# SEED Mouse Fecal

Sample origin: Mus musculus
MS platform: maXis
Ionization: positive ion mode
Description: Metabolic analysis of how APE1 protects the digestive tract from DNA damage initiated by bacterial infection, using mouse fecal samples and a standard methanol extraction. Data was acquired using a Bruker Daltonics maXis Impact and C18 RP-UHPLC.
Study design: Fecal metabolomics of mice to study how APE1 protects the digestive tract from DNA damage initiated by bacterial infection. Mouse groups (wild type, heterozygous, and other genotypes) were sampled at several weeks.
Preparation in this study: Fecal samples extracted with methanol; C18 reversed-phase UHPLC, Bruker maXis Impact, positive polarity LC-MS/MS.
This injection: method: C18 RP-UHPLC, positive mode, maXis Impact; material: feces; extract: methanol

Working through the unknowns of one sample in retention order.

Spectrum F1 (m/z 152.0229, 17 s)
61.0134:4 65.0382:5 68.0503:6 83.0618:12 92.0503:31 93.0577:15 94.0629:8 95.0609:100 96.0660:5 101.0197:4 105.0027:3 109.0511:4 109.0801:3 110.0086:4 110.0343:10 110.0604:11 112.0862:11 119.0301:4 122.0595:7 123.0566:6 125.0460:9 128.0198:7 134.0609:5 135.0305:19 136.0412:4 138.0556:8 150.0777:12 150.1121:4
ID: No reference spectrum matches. Formula: undetermined.

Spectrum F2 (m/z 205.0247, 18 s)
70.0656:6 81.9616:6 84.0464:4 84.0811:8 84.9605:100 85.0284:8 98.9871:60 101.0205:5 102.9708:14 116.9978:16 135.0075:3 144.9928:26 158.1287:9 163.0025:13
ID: Likely calcium adduct ion: CaC3H9N4O4+.

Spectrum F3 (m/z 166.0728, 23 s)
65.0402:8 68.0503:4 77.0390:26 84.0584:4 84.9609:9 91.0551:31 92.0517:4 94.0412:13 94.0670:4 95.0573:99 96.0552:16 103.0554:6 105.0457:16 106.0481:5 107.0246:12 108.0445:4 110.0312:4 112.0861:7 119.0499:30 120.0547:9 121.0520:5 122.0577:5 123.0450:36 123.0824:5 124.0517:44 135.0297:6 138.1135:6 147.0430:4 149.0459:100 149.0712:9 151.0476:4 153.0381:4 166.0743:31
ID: C6H8N5O+; most likely C6H7N5O as [M+H]+. No structure assigned.
